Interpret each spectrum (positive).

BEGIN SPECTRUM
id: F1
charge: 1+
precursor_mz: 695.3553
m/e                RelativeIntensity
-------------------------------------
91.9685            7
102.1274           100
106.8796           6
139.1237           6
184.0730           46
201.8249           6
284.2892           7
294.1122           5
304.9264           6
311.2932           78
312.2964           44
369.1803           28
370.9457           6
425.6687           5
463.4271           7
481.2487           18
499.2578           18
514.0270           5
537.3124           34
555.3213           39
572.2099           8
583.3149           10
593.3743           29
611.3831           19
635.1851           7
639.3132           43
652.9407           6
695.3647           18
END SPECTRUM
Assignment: Low-mass fragments fit 139.1237 C8H15N2+, 102.1274 C6H16N+. Retention time: 28.1 min.

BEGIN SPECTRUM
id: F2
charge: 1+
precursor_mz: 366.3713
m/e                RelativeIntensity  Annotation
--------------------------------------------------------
97.1009            3                  C7H13+
111.1166           3                  C8H15+
125.1324           1
128.1067           1
142.1221           3                  C8H16NO+
156.1378           4                  C9H18NO+
170.1534           6                  C10H20NO+ loss of C14H28
184.1690           7                  C11H22NO+ loss of C13H26
198.1847           9                  C12H24NO+ loss of C12H24
212.2003           11                 C13H26NO+ loss of C11H22
226.2158           12                 C14H28NO+ loss of C10H20
240.2314           13                 C15H30NO+ loss of C9H18
254.2469           13                 C16H32NO+ loss of C8H16
268.2627           13                 C17H34NO+ loss of C7H14
282.2783           12                 C18H36NO+ loss of C6H12
296.2939           12                 C19H38NO+ loss of C5H10
310.3096           9                  C20H40NO+ loss of C4H8
324.3257           4                  C21H42NO+ loss of C3H6
347.3414           5
348.3446           44
366.3719           100                precursor
END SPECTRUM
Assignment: Composition C24H48NO+; not identified further. Class: Fatty Acyls. Retention time: 28.5 min.

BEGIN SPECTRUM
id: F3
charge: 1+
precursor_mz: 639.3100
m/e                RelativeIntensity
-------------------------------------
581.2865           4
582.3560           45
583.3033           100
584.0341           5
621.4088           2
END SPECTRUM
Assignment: Best ion formula, uncertain: C44H39N4O+. This scan alone may not settle the call. Retention time: 28.2 min.

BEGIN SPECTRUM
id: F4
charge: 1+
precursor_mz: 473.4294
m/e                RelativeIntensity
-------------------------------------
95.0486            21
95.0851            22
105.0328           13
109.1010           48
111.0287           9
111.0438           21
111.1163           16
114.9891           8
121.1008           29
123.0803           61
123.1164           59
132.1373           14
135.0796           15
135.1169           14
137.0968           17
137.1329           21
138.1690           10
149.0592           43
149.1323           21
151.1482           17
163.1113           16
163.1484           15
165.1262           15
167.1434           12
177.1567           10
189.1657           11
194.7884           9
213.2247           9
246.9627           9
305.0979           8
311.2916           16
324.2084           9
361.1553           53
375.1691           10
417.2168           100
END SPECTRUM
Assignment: Low-mass fragments fit 167.1434 C11H19O+, 163.1484 C12H19+, 151.1482 C11H19+, 149.1323 C11H17+, 137.1329 C10H17+, 137.0968 C9H13O+, 135.1169 C10H15+, 132.1373 C7H18NO+, 123.1164 C9H15+, 121.1008 C9H13+, 111.1163 C8H15+, 109.1010 C8H13+, 95.0851 C7H11+. Retention time: 28.0 min.

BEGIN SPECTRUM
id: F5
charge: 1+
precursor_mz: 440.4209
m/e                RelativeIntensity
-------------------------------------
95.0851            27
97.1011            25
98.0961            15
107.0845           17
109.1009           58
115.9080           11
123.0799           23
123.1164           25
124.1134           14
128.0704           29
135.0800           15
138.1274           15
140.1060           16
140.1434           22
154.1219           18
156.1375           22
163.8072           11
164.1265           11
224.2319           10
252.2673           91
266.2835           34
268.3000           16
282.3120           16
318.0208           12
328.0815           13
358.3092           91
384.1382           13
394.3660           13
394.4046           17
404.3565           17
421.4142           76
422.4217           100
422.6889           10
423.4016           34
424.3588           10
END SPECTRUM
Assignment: Low-mass fragments fit 140.1434 C9H18N+, 138.1274 C9H16N+, 123.1164 C9H15+, 109.1009 C8H13+, 107.0845 C8H11+, 98.0961 C6H12N+, 97.1011 C7H13+, 95.0851 C7H11+. Retention time: 28.6 min.

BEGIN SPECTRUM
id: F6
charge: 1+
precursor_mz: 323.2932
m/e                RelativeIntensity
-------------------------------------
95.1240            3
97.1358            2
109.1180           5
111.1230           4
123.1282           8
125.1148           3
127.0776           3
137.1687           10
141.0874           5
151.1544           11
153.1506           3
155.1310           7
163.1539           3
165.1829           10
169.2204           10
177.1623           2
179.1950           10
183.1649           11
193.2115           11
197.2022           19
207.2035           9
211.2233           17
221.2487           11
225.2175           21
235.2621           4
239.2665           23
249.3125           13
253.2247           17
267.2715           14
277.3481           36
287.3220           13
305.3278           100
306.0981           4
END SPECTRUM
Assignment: Composition C21H39O2+; not identified further. This scan alone may not settle the call. Some main peaks are unassigned, so the spectrum may be mixed. Retention time: 28.3 min.

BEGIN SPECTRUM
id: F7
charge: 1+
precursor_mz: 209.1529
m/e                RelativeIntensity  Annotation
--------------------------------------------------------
91.0540            4                  C7H7+ loss of C6H14O2
93.0697            12                 C7H9+ loss of C6H12O2
95.0854            43                 C7H11+ loss of C6H10O2
97.0646            8                  C6H9O+ loss of C7H12O
100.1119           20
105.0697           3                  C8H9+ loss of C5H12O2
107.0853           22                 C8H11+ loss of C5H10O2
109.0646           3                  C7H9O+ loss of C6H12O
109.1010           14                 C8H13+ loss of C5H8O2
111.0802           5                  C7H11O+ loss of C6H10O
117.0696           3
119.0852           3                  C9H11+ loss of C4H10O2
121.0646           3                  C8H9O+ loss of C5H12O
121.1009           9                  C9H13+ loss of C4H8O2
123.0802           3                  C8H11O+ loss of C5H10O
125.0957           3                  C8H13O+ loss of C5H8O
131.0851           11                 C10H11+ loss of C3H10O2
133.1008           5                  C10H13+ loss of C3H8O2
135.0800           6                  C9H11O+ loss of C4H10O
135.1167           4                  C10H15+ loss of C3H6O2
139.1226           4
145.1008           3                  C11H13+ loss of C2H8O2
147.1164           9                  C11H15+ loss of C2H6O2
149.0956           6                  C10H13O+ loss of C3H8O
149.1321           25                 C11H17+ loss of C2H4O2
153.0906           2                  C9H13O2+ loss of C4H8
153.1378           2
163.1477           14                 C12H19+ loss of CH2O2
165.1270           2                  C11H17O+ loss of C2H4O
166.1222           4
167.1065           2                  C10H15O2+ loss of C3H6
173.1320           30                 C13H17+ loss of 2 H2O
174.1351           2
182.1897           10
191.1425           24                 C13H19O+ loss of H2O
209.1530           100                precursor
END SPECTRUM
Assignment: Likely formula C13H20O2 ([M+H]+, ion C13H21O2+). Retention time: 28.1 min.

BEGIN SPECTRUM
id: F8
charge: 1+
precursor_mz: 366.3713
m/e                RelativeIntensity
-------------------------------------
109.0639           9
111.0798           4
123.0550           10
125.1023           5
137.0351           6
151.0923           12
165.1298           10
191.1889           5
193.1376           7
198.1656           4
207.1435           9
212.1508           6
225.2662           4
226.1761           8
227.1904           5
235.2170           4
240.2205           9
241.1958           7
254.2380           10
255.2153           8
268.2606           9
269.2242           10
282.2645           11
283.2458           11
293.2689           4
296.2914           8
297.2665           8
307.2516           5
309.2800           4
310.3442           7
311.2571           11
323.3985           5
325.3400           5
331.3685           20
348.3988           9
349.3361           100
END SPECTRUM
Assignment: Best ion formula, uncertain: C24H48NO+. Retention time: 28.4 min.

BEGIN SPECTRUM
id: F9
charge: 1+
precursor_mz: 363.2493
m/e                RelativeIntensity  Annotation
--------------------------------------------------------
138.9997           23                 C4H4NaO4+
149.0228           5
251.1247           67                 C12H20NaO4+ loss of C8H16
251.1970           21                 C14H28NaO2+ loss of C6H8O2
363.2494           100                precursor
END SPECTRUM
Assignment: [M+Na]+ of C20H36O4; probably Bis(2-ethylhexyl), CCCCC(CC)COC(=O)C=CC(=O)OCC(CC)CCCC or a near isomer. Retention time: 28.3 min.
Ranked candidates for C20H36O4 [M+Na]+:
Bis(2-ethylhexyl), CCCCC(CC)COC(=O)C=CC(=O)OCC(CC)CCCC: 0.48
2-Butenedioic acid (2Z)-, dioctyl ester, CCCCCCCCOC(=O)C=CC(=O)OCCCCCCCC: 0.07
bis(6-methylheptyl) (Z)-but-2-enedioate, CC(C)CCCCCOC(=O)C=CC(=O)OCCCCCC(C)C: 0.03
something else: 0.42

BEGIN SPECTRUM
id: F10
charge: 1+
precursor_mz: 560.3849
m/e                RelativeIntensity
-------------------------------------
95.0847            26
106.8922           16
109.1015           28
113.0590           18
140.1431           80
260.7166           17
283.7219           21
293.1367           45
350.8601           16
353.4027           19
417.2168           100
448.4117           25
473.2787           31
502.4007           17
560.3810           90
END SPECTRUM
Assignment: Low-mass fragments fit 140.1431 C9H18N+, 109.1015 C8H13+, 95.0847 C7H11+. Retention time: 28.6 min.

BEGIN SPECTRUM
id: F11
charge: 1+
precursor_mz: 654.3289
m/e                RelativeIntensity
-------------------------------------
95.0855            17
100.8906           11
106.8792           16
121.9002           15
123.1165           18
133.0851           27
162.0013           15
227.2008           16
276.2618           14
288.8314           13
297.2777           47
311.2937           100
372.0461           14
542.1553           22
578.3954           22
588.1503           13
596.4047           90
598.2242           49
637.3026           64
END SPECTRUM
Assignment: Mass differences fit NH3 to 637.3026. Low-mass fragments fit 123.1165 C9H15+, 95.0855 C7H11+. Retention time: 28.2 min.

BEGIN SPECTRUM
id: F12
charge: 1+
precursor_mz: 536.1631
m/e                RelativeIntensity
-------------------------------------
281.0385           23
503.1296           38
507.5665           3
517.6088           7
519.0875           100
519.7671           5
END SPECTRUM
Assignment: Likely siloxane background ion. This scan alone may not settle the call. Retention time: 28.4 min.

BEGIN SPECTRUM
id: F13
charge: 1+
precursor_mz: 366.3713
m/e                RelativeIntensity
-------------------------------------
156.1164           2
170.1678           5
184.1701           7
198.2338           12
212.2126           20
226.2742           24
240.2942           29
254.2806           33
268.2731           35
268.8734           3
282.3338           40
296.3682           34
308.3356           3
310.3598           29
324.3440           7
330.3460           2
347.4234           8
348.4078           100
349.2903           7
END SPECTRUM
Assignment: Best ion formula, uncertain: C24H48NO+. Some main peaks are unassigned, so the spectrum may be mixed. Retention time: 28.5 min.

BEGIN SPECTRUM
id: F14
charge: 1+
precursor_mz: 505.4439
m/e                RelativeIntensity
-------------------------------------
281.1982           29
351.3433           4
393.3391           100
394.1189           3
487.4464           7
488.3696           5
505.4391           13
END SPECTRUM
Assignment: Ranked ion formulas (unconfirmed): C30H57N4O2+ (score 0.14, explains 61%). Retention time: 28.3 min.

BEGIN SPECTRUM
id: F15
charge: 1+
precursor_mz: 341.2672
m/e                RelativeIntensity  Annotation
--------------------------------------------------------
95.0853            100                C7H11+
97.1009            42                 C7H13+
102.0916           7
109.1009           62                 C8H13+
111.1164           22                 C8H15+
122.0955           5
123.1161           21                 C9H15+
125.1327           5                  C9H17+
128.0364           4
137.1312           9                  C10H17+
166.0128           4
169.1589           17                 C11H21O+ loss of C9H16O3
187.9061           4
197.1892           4                  C13H25O+ loss of C7H12O3
205.8122           4
236.1301           4
254.1410           6
277.2881           5
282.1369           7
282.2779           8
282.3146           26
286.3110           7
296.1493           6
296.2938           11
298.3085           9
299.3130           36
300.3147           25
312.3243           13
324.3265           61
324.3606           85
325.9880           7
END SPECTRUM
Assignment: [M+H]+ of C20H36O4; best candidate, uncertain: Bis(2-ethylhexyl), CCCCC(CC)COC(=O)C=CC(=O)OCC(CC)CCCC. Another ion of the same compound would help confirm this. Retention time: 28.0 min.

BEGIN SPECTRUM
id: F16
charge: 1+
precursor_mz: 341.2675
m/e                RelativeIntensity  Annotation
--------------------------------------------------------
95.0853            66                 C7H11+
97.1011            40                 C7H13+
109.1009           63                 C8H13+
111.1165           21                 C8H15+
112.0754           11
113.0961           8                  C7H13O+
122.9202           7
123.1164           42                 C9H15+
127.1124           12                 C8H15O+
135.0798           28                 C9H11O+
137.1325           18                 C10H17+
141.1272           23                 C9H17O+
150.1478           7
151.1483           12                 C11H19+ loss of C9H18O4
155.1413           11
160.1127           7
163.1761           8
176.1385           7
181.0821           13
201.1257           9
209.0781           22
217.8432           7
249.2581           13                 C18H33+ loss of C2H4O4
267.2677           40                 C18H35O+ loss of C2H2O3
270.9634           7
271.2046           10                 C19H27O+ loss of CH10O3
285.1854           10
299.3150           10
305.2233           9
313.3303           11
323.3126           100
324.9844           29
END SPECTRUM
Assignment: Best ion formula, uncertain: C20H37O4+. Another ion of the same compound would help confirm this. Retention time: 28.5 min.

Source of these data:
Species: Homo sapiens
MS platform: LTQ Orbitrap Velos
Study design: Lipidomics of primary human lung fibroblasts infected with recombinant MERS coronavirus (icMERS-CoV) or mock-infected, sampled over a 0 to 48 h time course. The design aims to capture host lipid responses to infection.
Sample metadata: treatment: mock infection (control); time: 36 h; material: primary lung fibroblasts; method: lipidomics LC-MS/MS, HSST3 column, positive mode
Data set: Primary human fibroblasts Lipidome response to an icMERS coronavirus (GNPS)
